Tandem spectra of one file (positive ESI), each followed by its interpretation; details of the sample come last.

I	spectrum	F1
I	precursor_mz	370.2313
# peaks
110.0717 Th, 999 = C5H8N3+
120.0837 Th, 320
162.0548 Th, 279 = C9H8NO2+
324.2284 Th, 235 = C17H30N3O3+ loss of CH2O2
370.2313 Th, 188 = precursor
158.0926 Th, 151 = C6H12N3O2+
175.1176 Th, 142
146.0607 Th, 123 = C9H8NO+
203.1185 Th, 114 = C12H15N2O+
84.0818 Th, 108 = C5H10N+
244.1592 Th, 104 = C15H20N2O+•
156.0772 Th, 103 = C6H10N3O2+
144.0802 Th, 89 = C10H10N+
156.0618 Th, 89
116.0729 Th, 85
169.0690 Th, 83
174.1264 Th, 83
170.0972 Th, 82 = C12H12N+
111.0606 Th, 78
190.0915 Th, 78
105.0731 Th, 77
165.0018 Th, 77
183.0845 Th, 75
118.0653 Th, 74 = C8H8N+
161.0920 Th, 74 = C6H13N2O3+
257.1255 Th, 73
201.0736 Th, 70
112.0426 Th, 70
Call: Ion formula probably C18H32N3O5+. This scan alone may not settle the call. tR 3.3 min.

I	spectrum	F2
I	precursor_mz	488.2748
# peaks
236.1275 Th, 999 = C13H18NO3+
471.2465 Th, 381
488.2761 Th, 295 = precursor
307.1692 Th, 249 = C21H23O2+
222.1113 Th, 222
187.1474 Th, 215 = C14H19+
137.0587 Th, 215 = C6H7N3O+•
136.0742 Th, 205
237.1280 Th, 200
165.0566 Th, 175 = C12H7N+•
183.1490 Th, 164 = C10H19N2O+
120.0829 Th, 161
123.0424 Th, 153 = C5H5N3O+•
235.1101 Th, 140 = C15H13N3+•
290.1330 Th, 138
179.0697 Th, 136 = C10H11O3+
217.0840 Th, 134 = C11H11N3O2+•
244.0908 Th, 117
173.0580 Th, 114 = C9H7N3O+•
206.1195 Th, 109
185.0947 Th, 108 = C11H11N3+•
129.0984 Th, 107
169.0642 Th, 100 = C12H9O+
86.0991 Th, 98
147.0507 Th, 98
346.1317 Th, 96
130.0895 Th, 95
230.1376 Th, 94 = C11H20NO4+
Call: Ion formula probably C26H38N3O6+. tR 3.4 min.

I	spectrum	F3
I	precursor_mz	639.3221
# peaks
341.1839 Th, 999 = C15H25N4O5+
311.1709 Th, 796
359.1980 Th, 787 = C20H27N2O4+
217.1174 Th, 776 = C9H17N2O4+
264.1213 Th, 658
470.2262 Th, 551
339.1702 Th, 486 = C20H23N2O3+
440.2151 Th, 416 = C18H34NO11+
369.1766 Th, 379
488.2331 Th, 278 = C29H32N2O5+•
351.1721 Th, 275 = C21H23N2O3+
282.1351 Th, 263 = C14H20NO5+
342.1883 Th, 255
360.1983 Th, 238 = C12H30N3O9+
218.1234 Th, 225
387.1933 Th, 223 = C21H27N2O5+
233.1636 Th, 222
230.1257 Th, 214
377.2015 Th, 205 = C15H29N4O7+
453.2240 Th, 204 = C22H33N2O8+
215.1359 Th, 198
212.1266 Th, 177 = C9H16N4O2+•
213.1261 Th, 171 = C13H15N3+•
228.0975 Th, 167 = C9H14N3O4+
555.2880 Th, 165
116.0722 Th, 162
246.1122 Th, 157 = C14H16NO3+
247.1170 Th, 157
Call: C30H47N4O11+; most likely C30H46N4O11 as [M+H]+. No structure assigned. tR 3.3 min.
Structure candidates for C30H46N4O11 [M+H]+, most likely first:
CC(C)CC(NC(=O)C(Cc1ccccc1)NCC(=O)C(O)C(O)C(O)CO)C(=O)NC(C(=O)N1CCCC1C(=O)O)C(C)O (in silico) 0.15
something else 0.85

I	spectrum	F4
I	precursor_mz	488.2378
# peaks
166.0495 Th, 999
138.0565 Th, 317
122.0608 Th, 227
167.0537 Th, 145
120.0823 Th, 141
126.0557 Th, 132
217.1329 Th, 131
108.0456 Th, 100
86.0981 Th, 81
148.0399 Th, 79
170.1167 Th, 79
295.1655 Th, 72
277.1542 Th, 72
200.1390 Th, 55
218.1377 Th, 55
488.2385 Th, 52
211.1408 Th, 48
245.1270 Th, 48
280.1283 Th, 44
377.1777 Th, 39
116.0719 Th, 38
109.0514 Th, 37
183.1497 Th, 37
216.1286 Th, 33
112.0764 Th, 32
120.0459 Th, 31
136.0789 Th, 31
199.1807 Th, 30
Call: Fragments with one fitting formula: 126.0557 C6H8NO2+, 122.0608 C7H8NO+, 108.0456 C6H6NO+. tR 3.8 min.

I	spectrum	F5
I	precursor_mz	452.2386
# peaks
146.0811 Th, 999 = C6H12NO3+
100.0769 Th, 608 = C5H10NO+
213.1591 Th, 173 = C11H21N2O2+
156.0659 Th, 131 = C7H10NO3+
120.0815 Th, 112 = C8H10N+
86.0980 Th, 92
241.1528 Th, 63
169.1350 Th, 55 = C9H17N2O+
110.0704 Th, 51
147.1165 Th, 49 = C11H15+
147.0889 Th, 41
279.1677 Th, 39
134.0982 Th, 37
245.0907 Th, 36
207.1155 Th, 35
259.1654 Th, 34
129.1015 Th, 34
141.1042 Th, 31
84.0798 Th, 30
177.0497 Th, 30
113.0740 Th, 30
225.1217 Th, 28
235.1083 Th, 28
192.1097 Th, 28
263.1002 Th, 27
129.0686 Th, 27
126.0925 Th, 27
130.0876 Th, 26
Call: C22H34N3O7+; most likely C22H33N3O7 as [M+H]+. No structure assigned. Class: Carboxylic acids and derivatives. This scan alone may not settle the call. tR 3.6 min.

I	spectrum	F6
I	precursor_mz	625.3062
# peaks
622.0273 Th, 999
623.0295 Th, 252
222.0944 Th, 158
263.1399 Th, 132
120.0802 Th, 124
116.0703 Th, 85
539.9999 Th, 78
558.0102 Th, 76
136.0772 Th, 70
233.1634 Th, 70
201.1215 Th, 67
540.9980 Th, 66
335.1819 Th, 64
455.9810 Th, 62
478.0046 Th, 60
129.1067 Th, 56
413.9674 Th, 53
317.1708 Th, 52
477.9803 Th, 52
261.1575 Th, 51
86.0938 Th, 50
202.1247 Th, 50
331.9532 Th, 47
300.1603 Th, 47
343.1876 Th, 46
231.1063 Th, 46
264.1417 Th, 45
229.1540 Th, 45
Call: Ion formula probably C29H45N4O11+. This scan alone may not settle the call. Much of the strong signal is not assigned to this ion. tR 3.8 min.

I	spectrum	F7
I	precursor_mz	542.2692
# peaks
295.1638 Th, 999
187.1433 Th, 983 = C9H19N2O2+
265.1553 Th, 962 = C14H21N2O3+
331.1833 Th, 875 = C22H23N2O+
313.1747 Th, 785 = C15H25N2O5+
279.1689 Th, 666
184.0594 Th, 548
218.0997 Th, 544
279.1297 Th, 539
200.0894 Th, 506 = C4H14N3O6+
211.1414 Th, 458
261.1197 Th, 430
86.0966 Th, 424 = C5H12N+
251.1394 Th, 424 = C13H19N2O3+
269.1472 Th, 381
231.1121 Th, 363 = C13H15N2O2+
236.1106 Th, 332
215.1393 Th, 293 = C10H19N2O3+
166.0860 Th, 279 = C9H12NO2+
221.1257 Th, 274
277.1508 Th, 244
293.1488 Th, 241 = C15H21N2O4+
212.1258 Th, 239 = C6H18N3O5+
464.2473 Th, 226 = C21H38NO10+ loss of C4H2N2
323.1562 Th, 222
223.1433 Th, 220 = C12H19N2O2+
341.1679 Th, 214
169.1355 Th, 212
Call: C25H40N3O10+; most likely C25H39N3O10 as [M+H]+. No structure assigned. This scan alone may not settle the call. tR 3.4 min.
Structure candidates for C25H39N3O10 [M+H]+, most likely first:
CC(C)CC(NC(=O)C(NCC(=O)C(O)C(O)C(O)CO)C(C)O)C(=O)NC(Cc1ccccc1)C(=O)O (in silico) 0.15
something else 0.85

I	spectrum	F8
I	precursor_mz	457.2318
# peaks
206.1173 Th, 999 = C12H16NO2+
107.0505 Th, 287 = C7H7O+
126.0936 Th, 277
144.1018 Th, 250 = C7H14NO2+
309.1824 Th, 225 = C16H25N2O4+
207.1190 Th, 171
292.1546 Th, 158 = C16H22NO4+
86.0990 Th, 133
180.1019 Th, 125 = C10H14NO2+
120.0826 Th, 85
143.1162 Th, 78
183.1528 Th, 67
291.1671 Th, 64
136.0744 Th, 63
149.0571 Th, 59
136.0401 Th, 50 = C7H6NO2+
185.1622 Th, 50
95.0619 Th, 50
125.1067 Th, 50 = C7H13N2+
130.0665 Th, 45
230.1291 Th, 44
124.0763 Th, 42 = C7H10NO+
268.1412 Th, 41
128.0737 Th, 40
269.1385 Th, 39
192.1077 Th, 37
209.1034 Th, 37
225.1300 Th, 37
Call: Ion formula probably C25H33N2O6+. tR 3.9 min.
Structure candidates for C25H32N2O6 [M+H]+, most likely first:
O=C(O)CCCN(CCCNC(=O)CCc1ccc(O)cc1)C(=O)CCc1ccc(O)cc1 (in silico) 0.12
something else 0.88

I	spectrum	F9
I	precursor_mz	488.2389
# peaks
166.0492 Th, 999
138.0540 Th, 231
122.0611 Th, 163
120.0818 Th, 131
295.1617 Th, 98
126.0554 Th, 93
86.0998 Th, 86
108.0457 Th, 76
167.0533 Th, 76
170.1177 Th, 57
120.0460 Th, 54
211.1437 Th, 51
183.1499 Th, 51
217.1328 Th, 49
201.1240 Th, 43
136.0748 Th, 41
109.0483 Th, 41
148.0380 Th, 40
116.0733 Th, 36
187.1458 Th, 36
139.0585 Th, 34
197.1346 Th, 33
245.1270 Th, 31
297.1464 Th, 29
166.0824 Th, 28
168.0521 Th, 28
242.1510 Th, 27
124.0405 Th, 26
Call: Fragments with one fitting formula: 122.0611 C7H8NO+, 120.0818 C8H10N+, 108.0457 C6H6NO+. tR 3.8 min.

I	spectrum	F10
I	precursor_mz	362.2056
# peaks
120.0816 Th, 999 = C8H10N+
116.0722 Th, 349
201.1384 Th, 289 = C13H17N2+
247.1404 Th, 269
100.0769 Th, 143 = C5H10NO+
121.0835 Th, 138
202.1233 Th, 137 = C13H16NO+
230.1168 Th, 127 = C14H16NO2+
131.0483 Th, 97
103.0549 Th, 96 = C8H7+
158.0947 Th, 61
84.0812 Th, 59 = C5H10N+
345.1720 Th, 49
248.1459 Th, 44
172.1149 Th, 39
203.1199 Th, 38
198.0631 Th, 37
200.1420 Th, 37
110.0741 Th, 37
234.0718 Th, 37
199.0896 Th, 36
156.0824 Th, 36
107.0517 Th, 35
173.0940 Th, 34
209.0992 Th, 34
130.0661 Th, 34
98.0615 Th, 33
82.0659 Th, 32
Call: [M+H]+ of C19H27N3O4; a weak lead is Val-Phe-Pro, CC(C)C(N)C(=O)NC(Cc1ccccc1)C(=O)N1CCCC1C(=O)O or something close to it. Class: Carboxylic acids and derivatives. tR 3.3 min.
Structure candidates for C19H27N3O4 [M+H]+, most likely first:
Val-Phe-Pro, CC(C)C(N)C(=O)NC(Cc1ccccc1)C(=O)N1CCCC1C(=O)O 0.07
Phe-Val-Pro, CC(C)C(NC(=O)C(N)Cc1ccccc1)C(=O)N1CCCC1C(=O)O 0.05
something else 0.88

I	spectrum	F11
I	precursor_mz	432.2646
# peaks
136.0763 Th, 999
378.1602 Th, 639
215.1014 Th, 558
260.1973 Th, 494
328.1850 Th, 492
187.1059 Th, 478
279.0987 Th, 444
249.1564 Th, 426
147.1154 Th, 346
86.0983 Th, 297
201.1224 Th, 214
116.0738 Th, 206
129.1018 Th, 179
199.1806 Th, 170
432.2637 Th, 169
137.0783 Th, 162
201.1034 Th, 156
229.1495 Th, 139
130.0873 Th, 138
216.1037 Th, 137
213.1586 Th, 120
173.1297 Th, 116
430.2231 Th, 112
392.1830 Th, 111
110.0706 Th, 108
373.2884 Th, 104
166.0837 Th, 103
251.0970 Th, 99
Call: Fragments with one fitting formula: 130.0873 C6H12NO2+. tR 3.7 min.

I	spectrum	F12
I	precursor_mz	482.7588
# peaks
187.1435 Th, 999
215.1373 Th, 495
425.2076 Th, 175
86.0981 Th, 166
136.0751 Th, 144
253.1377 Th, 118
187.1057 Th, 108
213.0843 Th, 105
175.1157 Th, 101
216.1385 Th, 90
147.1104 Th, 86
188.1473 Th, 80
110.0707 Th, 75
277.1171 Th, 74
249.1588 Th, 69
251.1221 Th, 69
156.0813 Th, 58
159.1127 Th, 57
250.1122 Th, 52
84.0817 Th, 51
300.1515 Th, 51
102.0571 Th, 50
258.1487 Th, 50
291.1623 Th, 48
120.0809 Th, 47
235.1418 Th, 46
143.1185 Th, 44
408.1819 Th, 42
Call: Fragments with one fitting formula: 156.0813 C11H10N+, 84.0817 C5H10N+. tR 3.4 min.

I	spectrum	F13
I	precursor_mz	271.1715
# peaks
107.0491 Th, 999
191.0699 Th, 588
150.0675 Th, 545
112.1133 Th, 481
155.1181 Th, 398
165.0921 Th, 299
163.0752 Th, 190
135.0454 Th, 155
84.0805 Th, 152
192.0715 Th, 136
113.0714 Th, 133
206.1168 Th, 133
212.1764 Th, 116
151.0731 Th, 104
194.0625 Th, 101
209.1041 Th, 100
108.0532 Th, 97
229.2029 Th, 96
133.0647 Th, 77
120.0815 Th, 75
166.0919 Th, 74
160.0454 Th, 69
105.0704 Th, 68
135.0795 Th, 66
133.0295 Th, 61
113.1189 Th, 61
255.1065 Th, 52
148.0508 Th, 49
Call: Fragments with one fitting formula: 112.1133 C7H14N+, 105.0704 C8H9+. tR 3.2 min.

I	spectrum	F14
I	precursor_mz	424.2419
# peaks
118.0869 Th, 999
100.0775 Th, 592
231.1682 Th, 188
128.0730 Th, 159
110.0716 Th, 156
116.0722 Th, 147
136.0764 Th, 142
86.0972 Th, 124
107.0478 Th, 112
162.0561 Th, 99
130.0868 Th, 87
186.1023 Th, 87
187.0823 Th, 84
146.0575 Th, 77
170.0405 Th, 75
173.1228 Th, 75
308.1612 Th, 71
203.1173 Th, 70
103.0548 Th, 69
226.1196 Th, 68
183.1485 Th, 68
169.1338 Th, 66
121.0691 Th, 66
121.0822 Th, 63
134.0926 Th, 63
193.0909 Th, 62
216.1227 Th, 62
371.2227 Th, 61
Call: Fragments with one fitting formula: 136.0764 C8H10NO+, 118.0869 C5H12NO2+, 103.0548 C8H7+, 86.0972 C5H12N+. tR 3.5 min.

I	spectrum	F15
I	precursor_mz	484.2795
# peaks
206.1167 Th, 999 = C12H16NO2+
318.2155 Th, 218
336.2277 Th, 196 = C18H30N3O3+
207.1199 Th, 160
205.1316 Th, 85
180.0997 Th, 83
277.1893 Th, 79
107.0510 Th, 76
110.0720 Th, 66 = C5H8N3+
319.2136 Th, 66
120.0808 Th, 42 = C8H10N+
171.1520 Th, 38
197.1651 Th, 32
199.1781 Th, 29
100.0756 Th, 27
337.2245 Th, 27
276.1183 Th, 26
86.0964 Th, 25
129.1055 Th, 24
157.1041 Th, 23
149.0562 Th, 23
116.0734 Th, 23
186.0913 Th, 23
188.0698 Th, 23
114.0916 Th, 22
84.0819 Th, 20
108.0517 Th, 19
172.1164 Th, 19
Call: Tentatively CC(=O)NCCCCN(CCCNC(=O)CCc1ccc(O)cc1)C(=O)CCc1ccc(O)cc1 (C27H37N3O5, [M+H]+). tR 3.9 min.
Structure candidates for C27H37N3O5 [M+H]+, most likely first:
CC(=O)NCCCCN(CCCNC(=O)CCc1ccc(O)cc1)C(=O)CCc1ccc(O)cc1 0.62
something else 0.38

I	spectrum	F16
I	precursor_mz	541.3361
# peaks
191.0698 Th, 999 = C11H11O3+
541.3353 Th, 586 = precursor
377.2487 Th, 219 = C26H33O2+
248.1244 Th, 130 = C9H18N3O5+
129.1407 Th, 117
192.0746 Th, 117
360.2277 Th, 108 = C20H30N3O3+
206.1168 Th, 100
303.1692 Th, 91 = C17H23N2O3+
112.1140 Th, 89
151.0762 Th, 84 = C9H11O2+
378.2546 Th, 79
362.2350 Th, 79 = C21H32NO4+
277.1870 Th, 78 = C11H25N4O4+
319.1973 Th, 71 = C13H27N4O5+
351.2707 Th, 64 = C25H35O+
146.0601 Th, 59 = C9H8NO+
110.0719 Th, 57 = C5H8N3+
247.1397 Th, 51 = C9H19N4O4+
129.1039 Th, 48
201.1241 Th, 45 = C9H17N2O3+
166.0879 Th, 45
155.1143 Th, 42
147.1107 Th, 40
186.0861 Th, 40
229.2001 Th, 39
216.0975 Th, 38
467.2472 Th, 37
Call: Ion formula probably C30H45N4O5+. This scan alone may not settle the call. tR 3.2 min.

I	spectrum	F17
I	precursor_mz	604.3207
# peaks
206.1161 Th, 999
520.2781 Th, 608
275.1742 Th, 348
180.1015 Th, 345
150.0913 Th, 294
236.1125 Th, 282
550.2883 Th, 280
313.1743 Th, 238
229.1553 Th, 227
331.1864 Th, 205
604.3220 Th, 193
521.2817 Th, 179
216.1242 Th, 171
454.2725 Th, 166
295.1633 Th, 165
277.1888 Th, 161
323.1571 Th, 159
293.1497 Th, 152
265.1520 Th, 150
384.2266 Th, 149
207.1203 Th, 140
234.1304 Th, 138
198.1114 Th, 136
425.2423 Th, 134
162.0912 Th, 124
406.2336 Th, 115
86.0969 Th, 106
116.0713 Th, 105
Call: Tentative formulas, best first: C31H46N3O9+ (96% of fragment height). Fragments with one fitting formula: 116.0713 C5H10NO2+, 86.0969 C5H12N+. tR 3.4 min.

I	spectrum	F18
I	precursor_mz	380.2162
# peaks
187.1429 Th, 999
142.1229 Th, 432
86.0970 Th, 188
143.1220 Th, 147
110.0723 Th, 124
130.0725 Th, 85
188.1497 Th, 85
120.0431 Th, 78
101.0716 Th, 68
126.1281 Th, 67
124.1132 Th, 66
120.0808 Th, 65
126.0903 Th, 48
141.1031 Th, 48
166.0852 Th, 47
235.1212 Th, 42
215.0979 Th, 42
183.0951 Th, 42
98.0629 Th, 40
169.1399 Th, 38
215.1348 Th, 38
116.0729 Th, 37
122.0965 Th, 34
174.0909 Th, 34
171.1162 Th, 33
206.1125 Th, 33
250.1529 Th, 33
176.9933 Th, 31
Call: Ion formula C19H30N3O5+; adduct and structure open. This scan alone may not settle the call. tR 3.5 min.

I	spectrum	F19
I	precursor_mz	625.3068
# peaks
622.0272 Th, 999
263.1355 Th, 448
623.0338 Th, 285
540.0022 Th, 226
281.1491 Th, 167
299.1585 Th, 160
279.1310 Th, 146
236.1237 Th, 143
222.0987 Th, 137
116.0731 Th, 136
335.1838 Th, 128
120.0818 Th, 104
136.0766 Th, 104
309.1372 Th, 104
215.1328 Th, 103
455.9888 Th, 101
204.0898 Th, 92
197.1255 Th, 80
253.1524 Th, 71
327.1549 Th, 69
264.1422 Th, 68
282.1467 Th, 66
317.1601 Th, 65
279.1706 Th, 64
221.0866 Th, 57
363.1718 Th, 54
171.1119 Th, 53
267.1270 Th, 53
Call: Ion formula probably C29H45N4O11+. This scan alone may not settle the call. Much of the strong signal is not assigned to this ion. tR 3.7 min.

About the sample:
Species: Mus musculus
Acquired on: maXis 4G
Preparation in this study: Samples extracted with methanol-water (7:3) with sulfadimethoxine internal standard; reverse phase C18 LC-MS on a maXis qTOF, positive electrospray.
Sample metadata: treatment: glycocholic acid gavage; extract: methanol-water (7:3); material: feces
Dataset: Bile acids gavage experiment
